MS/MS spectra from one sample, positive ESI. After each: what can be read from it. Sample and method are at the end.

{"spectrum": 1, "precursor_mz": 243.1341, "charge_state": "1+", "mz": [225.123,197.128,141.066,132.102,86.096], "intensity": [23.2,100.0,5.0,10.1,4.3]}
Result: Low-mass fragments fit 141.066 C6H9N2O2+, 132.102 C6H14NO2+. Retention 362 s.

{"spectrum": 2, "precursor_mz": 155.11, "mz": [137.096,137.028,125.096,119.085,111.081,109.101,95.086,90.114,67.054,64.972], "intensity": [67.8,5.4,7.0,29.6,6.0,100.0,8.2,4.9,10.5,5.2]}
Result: Unknown. Retention 696 s.

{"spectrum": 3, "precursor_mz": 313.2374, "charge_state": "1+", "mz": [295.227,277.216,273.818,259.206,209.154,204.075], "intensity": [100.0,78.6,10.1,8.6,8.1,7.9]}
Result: Unassigned. Retention 1080 s.

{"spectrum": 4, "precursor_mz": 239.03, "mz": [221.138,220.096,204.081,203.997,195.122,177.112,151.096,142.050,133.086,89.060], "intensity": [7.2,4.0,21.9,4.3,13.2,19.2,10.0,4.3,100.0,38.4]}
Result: Low-mass fragments fit 89.060 C4H9O2+. Retention 162 s.

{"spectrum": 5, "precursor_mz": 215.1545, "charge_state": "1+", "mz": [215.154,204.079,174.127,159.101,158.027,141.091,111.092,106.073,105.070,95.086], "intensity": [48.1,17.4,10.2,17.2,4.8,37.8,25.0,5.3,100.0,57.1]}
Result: Low-mass fragments fit 174.127 C12H16N+, 111.092 C6H11N2+, 105.070 C8H9+, 95.086 C7H11+. Retention 547 s.

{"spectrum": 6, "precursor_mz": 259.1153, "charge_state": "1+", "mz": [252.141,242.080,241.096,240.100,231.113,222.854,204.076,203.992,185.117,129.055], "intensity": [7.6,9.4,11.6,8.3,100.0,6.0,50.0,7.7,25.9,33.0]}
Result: Unassigned. Retention 322 s.

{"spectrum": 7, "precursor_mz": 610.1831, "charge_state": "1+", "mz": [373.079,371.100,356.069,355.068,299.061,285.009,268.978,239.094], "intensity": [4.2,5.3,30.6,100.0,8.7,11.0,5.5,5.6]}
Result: Reads as siloxane background ion. Retention 2187 s.

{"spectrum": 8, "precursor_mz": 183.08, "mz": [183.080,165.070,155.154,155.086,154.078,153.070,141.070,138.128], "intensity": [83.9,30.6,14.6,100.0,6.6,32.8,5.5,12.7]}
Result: Low-mass fragments fit 165.070 C13H9+, 155.086 C12H11+, 153.070 C12H9+. Retention 746 s.

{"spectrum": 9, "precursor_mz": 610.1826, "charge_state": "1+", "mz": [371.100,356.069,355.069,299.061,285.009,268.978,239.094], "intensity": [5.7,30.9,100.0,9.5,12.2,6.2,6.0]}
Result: Reads as siloxane background ion. Retention 2230 s.

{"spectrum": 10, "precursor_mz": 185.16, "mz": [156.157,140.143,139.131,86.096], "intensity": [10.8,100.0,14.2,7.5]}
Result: No confident match or formula. Retention 434 s.

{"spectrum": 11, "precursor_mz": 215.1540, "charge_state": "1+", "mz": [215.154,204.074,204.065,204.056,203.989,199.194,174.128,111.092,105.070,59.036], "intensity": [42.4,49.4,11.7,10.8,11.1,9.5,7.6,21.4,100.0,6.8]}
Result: Low-mass fragments fit 174.128 C12H16N+, 111.092 C6H11N2+, 105.070 C8H9+. Retention 902 s.

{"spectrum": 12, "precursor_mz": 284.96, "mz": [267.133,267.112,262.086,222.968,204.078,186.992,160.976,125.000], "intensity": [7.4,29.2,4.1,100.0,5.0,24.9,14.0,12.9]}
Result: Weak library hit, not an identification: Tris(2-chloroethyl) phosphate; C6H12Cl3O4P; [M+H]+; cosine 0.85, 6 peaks. Retention 387 s.

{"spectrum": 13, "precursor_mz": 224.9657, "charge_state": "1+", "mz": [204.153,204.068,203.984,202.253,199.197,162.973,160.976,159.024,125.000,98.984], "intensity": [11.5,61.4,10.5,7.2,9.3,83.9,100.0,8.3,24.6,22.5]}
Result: Reads as inorganic or metal-containing ion. Retention 1447 s.

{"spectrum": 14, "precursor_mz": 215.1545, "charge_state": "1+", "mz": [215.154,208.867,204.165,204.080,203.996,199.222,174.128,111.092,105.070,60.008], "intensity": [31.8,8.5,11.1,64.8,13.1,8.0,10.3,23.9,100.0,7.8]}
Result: Low-mass fragments fit 174.128 C12H16N+, 111.092 C6H11N2+, 105.070 C8H9+. Retention 716 s.

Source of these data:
Study organism: Bacteria
Acquired on: LTQ Orbitrap
Method: LTQ Orbitrap positive mode
Material: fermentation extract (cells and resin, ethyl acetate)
Medium: ISP-2 broth with sea salt
Strain: isolate KP126
Dataset: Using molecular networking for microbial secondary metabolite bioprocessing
